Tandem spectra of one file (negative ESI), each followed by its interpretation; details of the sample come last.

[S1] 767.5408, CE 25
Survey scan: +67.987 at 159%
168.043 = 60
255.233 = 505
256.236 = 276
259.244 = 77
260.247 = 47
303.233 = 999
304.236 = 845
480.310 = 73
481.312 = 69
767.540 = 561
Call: [M-H]- of C43H78NO8P; a weak lead is CCC=CCC=CCC=CCC=CCCCCCCC(=O)OCC(COP(=O)(O)OCCN(C)C)OC(=O)CCCCCCCCCCCCCCC or something close to it. What was isolated is the M+1 isotope of that ion. RT = 8.8 min

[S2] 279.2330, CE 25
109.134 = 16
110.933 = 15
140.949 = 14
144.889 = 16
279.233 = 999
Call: Best ion formula, uncertain: C18H31O2-. May be an in-source fragment. RT = 8.9 min

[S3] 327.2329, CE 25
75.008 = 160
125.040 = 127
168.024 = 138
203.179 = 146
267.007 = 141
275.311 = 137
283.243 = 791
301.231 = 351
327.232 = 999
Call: Best ion formula, uncertain: C22H31O2-. May be an in-source fragment. RT = 8.9 min

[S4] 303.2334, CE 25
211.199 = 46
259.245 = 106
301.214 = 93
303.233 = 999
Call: Best ion formula, uncertain: C20H31O2-. May be an in-source fragment. RT = 8.9 min

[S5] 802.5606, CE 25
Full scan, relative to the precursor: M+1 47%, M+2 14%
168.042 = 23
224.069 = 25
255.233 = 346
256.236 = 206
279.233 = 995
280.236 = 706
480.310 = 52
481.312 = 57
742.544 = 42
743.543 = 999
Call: Ion formula C43H81NO10P-; adduct and structure open. RT = 8.9 min

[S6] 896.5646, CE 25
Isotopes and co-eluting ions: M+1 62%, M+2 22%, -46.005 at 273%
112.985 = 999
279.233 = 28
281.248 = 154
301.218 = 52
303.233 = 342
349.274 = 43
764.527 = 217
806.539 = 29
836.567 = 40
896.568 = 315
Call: Best ion formula, uncertain: C48H83NO12P-. Another ion of the same compound would help confirm this. RT = 8.9 min

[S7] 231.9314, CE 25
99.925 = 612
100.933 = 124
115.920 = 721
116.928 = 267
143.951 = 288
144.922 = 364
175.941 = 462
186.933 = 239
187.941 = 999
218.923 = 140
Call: Likely inorganic or metal-containing ion. RT = 9.0 min

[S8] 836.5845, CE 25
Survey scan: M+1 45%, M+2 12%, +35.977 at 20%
152.995 = 182 = C3H6O5P-
283.266 = 296
284.268 = 118
303.233 = 249 = C20H31O2-
327.233 = 187 = C22H31O2-
329.249 = 999 = C22H33O2-
419.257 = 191 = C21H40O6P-
464.314 = 141 = C23H47NO6P-
749.508 = 340
776.560 = 915 = C45H79NO7P- (loss of C2H4O2)
Call: A weak lead: PC O-38:6, C46H82NO7P, [M+HCOO]-. RT = 9.1 min

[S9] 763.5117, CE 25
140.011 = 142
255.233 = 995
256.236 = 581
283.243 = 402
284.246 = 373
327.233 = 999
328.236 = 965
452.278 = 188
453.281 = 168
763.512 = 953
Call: Likely the lipid PE 38:6 (C43H74NO8P, [M-H]-). What was isolated is the M+1 isotope of that ion. RT = 9.2 min

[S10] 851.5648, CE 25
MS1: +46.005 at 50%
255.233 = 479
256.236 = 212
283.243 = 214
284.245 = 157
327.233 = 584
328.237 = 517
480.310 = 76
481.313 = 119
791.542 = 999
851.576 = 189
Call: Ion formula C47H81NO10P-; adduct and structure open. What was isolated is the M+1 isotope of that ion. RT = 9.2 min

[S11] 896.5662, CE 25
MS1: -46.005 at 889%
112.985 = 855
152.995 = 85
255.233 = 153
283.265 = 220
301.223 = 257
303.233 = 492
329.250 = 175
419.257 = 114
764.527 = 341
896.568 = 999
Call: Best ion formula, uncertain: C48H83NO12P-. Another ion of the same compound would help confirm this. RT = 9.2 min

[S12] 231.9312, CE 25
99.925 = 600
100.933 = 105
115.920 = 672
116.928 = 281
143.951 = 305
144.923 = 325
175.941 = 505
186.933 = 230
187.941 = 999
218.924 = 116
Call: Likely inorganic or metal-containing ion. RT = 9.3 min

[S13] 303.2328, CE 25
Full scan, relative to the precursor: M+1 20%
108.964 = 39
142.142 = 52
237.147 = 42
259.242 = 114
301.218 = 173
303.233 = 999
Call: Ion formula C20H31O2-; adduct and structure open. May be an in-source fragment. RT = 9.3 min

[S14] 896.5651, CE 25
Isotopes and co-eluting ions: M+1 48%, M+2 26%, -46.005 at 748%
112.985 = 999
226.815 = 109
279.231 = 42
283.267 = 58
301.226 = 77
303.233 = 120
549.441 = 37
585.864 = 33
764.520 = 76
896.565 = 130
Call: Best ion formula, uncertain: C48H83NO12P-. Another ion of the same compound would help confirm this. Much of the strong signal is not assigned to this ion. RT = 9.4 min

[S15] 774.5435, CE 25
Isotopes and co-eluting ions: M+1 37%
229.195 = 45 = C17H25-
279.234 = 80 = C18H31O2-
280.237 = 48
283.242 = 410 = C21H31-
327.233 = 999 = C22H31O2-
328.236 = 91
329.240 = 37
446.304 = 106 = C23H45NO5P-
464.314 = 353 = C23H47NO6P-
774.543 = 796 = C45H77NO7P- precursor
Call: A weak lead: PE O-40:7, C45H78NO7P, [M-H]-. RT = 9.4 min

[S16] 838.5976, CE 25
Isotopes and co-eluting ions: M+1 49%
259.243 = 61 = C19H31-
303.233 = 999 = C20H31O2-
329.249 = 59 = C22H33O2-
474.334 = 40 = C25H49NO5P-
492.346 = 140 = C25H51NO6P-
778.576 = 694 = C45H81NO7P- (loss of C2H4O2)
Call: Ion C47H85NO9P-, likely [M+HCOO]- of C46H84NO7P; structure open. RT = 9.4 min

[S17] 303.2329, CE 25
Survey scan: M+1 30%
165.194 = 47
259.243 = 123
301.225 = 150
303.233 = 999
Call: Ion formula C20H31O2-; adduct and structure open. This scan alone may not settle the call. RT = 9.5 min

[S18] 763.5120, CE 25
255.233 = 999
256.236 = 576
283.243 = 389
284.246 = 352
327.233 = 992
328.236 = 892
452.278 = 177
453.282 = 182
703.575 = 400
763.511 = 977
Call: Likely the lipid PE 38:6 (C43H74NO8P, [M-H]-). What was isolated is the M+1 isotope of that ion. RT = 9.5 min

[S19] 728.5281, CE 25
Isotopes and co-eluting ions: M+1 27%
140.011 = 27
267.233 = 86 = C17H31O2-
269.249 = 284 = C17H33O2-
279.233 = 999 = C18H31O2-
281.248 = 67 = C18H33O2-
301.218 = 47
466.283 = 37
728.534 = 350 = C38H73F3NO8- precursor
Call: Best ion formula, uncertain: C38H73F3NO8-. Another ion of the same compound would help confirm this. RT = 9.5 min

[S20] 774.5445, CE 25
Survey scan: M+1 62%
279.234 = 36
280.236 = 35
327.232 = 85 = C22H31O2-
329.249 = 172 = C22H33O2-
331.264 = 999 = C22H35O2-
442.275 = 45
460.284 = 126 = C23H43NO6P-
462.298 = 29
464.315 = 32
774.543 = 485 = C45H77NO7P- precursor
Call: A weak lead: PE O-40:7, C45H78NO7P, [M-H]-. RT = 9.5 min

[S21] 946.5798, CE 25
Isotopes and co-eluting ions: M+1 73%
112.985 = 999 = C2H2NaO4-
301.221 = 28
818.570 = 26
Call: Best ion formula, uncertain: C50H86NNaO12P-. Another ion of the same compound would help confirm this. RT = 9.5 min

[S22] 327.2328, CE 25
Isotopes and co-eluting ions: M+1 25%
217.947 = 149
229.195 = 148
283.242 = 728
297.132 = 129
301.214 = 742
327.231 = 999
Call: Ion formula C22H31O2-; adduct and structure open. This scan alone may not settle the call. RT = 9.6 min

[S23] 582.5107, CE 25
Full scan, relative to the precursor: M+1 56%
75.013 = 46
144.890 = 43
237.220 = 66
255.232 = 46 = C16H31O2-
263.237 = 57 = C18H31O-
278.083 = 50
280.263 = 131 = C18H34NO-
301.231 = 283
359.654 = 52
536.505 = 999 = C34H66NO3- (loss of CH2O2)
Call: Ion formula C35H68NO5-; adduct and structure open. Class: Sphingolipids. This scan alone may not settle the call. RT = 9.8 min

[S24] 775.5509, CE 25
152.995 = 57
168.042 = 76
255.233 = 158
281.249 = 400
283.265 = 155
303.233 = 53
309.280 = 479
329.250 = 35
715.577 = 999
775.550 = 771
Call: Best ion formula, uncertain: C45H77NO7P-. What was isolated is the M+1 isotope of that ion. The spectrum may be mixed. RT = 9.8 min

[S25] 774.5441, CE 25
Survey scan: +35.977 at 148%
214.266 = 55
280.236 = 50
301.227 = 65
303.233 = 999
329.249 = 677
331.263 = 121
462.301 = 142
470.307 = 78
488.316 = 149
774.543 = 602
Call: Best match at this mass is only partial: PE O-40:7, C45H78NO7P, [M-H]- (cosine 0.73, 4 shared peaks). RT = 9.8 min

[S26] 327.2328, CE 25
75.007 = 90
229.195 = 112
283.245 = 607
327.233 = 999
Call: Best ion formula, uncertain: C22H31O2-. May be an in-source fragment. RT = 9.9 min

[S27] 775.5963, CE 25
152.995 = 90
171.005 = 23
255.232 = 34
281.248 = 999 = C18H33O2-
283.264 = 366 = C18H35O2-
309.280 = 99 = C20H37O2-
419.256 = 38
493.295 = 26
511.304 = 43
715.576 = 162 = C40H80N2O6P- (loss of C2H4O2)
Call: Likely the lipid SM 36:1;O2 (C41H83N2O6P, [M+HCOO]-). The spectrum may be mixed. RT = 9.9 min

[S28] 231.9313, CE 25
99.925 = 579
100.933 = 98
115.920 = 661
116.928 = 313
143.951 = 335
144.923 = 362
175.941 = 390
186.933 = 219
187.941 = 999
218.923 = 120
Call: Likely inorganic or metal-containing ion. RT = 9.9 min

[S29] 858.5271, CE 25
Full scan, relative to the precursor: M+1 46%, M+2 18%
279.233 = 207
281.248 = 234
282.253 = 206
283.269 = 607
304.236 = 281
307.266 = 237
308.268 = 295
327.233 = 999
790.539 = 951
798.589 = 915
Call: Ion formula C46H78NNaO10P-; adduct and structure open. Another ion of the same compound would help confirm this. RT = 9.9 min

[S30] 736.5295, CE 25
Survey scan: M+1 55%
259.243 = 62 = C19H31-
303.233 = 999 = C20H31O2-
432.288 = 50 = C22H43NO5P-
450.299 = 164 = C22H45NO6P-
736.528 = 294 = C42H75NO7P- precursor
Call: Best ion formula, uncertain: C42H75NO7P-. RT = 10.0 min

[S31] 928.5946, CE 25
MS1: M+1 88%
99.044 = 118
143.034 = 141
143.070 = 111
283.263 = 505 = C18H35O2-
301.197 = 131
301.239 = 154
303.233 = 999 = C20H31O2-
683.092 = 68
766.540 = 741 = C43H77NO8P- (loss of C6H10O5)
928.593 = 593 = C49H87NO13P- precursor
Call: [M-H]- of C49H88NO13P; a weak lead is CCCCCC=CCC=CCC=CCC=CCCCC(=O)OC(COC(=O)CCCCCCCCCCCCCCCCC)COP(=O)(O)OCCNCC1(O)OCC(O)C(O)C1O or something close to it. Class: Glycerophospholipids. RT = 10.0 min.
Structure candidates for C49H88NO13P [M-H]-, most likely first: 54% CCCCCC=CCC=CCC=CCC=CCCCC(=O)OC(COC(=O)CCCCCCCCCCCCCCCCC)COP(=O)(O)OCCNCC1(O)OCC(O)C(O)C1O; 46% something else

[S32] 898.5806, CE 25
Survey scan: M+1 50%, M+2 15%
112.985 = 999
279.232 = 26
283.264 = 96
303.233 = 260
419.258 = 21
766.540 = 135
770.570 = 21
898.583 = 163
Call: Ion formula C48H85NO12P-; adduct and structure open. This scan alone may not settle the call. Much of the strong signal is not assigned to this ion. RT = 10.0 min

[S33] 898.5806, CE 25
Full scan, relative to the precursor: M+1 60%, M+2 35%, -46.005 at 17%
112.985 = 999
152.995 = 35
259.244 = 41
283.264 = 239 = C18H35O2-
301.225 = 115
303.233 = 525 = C20H31O2-
303.272 = 31
480.309 = 55 = C23H47NO7P-
766.539 = 309 = C43H77NO8P- (loss of C5H8O4)
898.586 = 340 = C48H85NO12P- precursor
Call: Ion formula C48H85NO12P-; adduct and structure open. This scan alone may not settle the call. RT = 10.1 min

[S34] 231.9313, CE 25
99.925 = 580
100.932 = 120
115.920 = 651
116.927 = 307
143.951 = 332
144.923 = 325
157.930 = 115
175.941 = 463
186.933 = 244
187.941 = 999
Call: Likely inorganic or metal-containing ion. RT = 10.1 min

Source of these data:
Mass spectrometer: Thermo Q Exactive Plus Orbitrap
Preparation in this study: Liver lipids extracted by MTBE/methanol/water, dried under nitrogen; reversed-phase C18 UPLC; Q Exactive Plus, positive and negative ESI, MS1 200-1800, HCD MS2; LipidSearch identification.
Method: negative mode, reversed phase C18
Run type: pooled QC
Run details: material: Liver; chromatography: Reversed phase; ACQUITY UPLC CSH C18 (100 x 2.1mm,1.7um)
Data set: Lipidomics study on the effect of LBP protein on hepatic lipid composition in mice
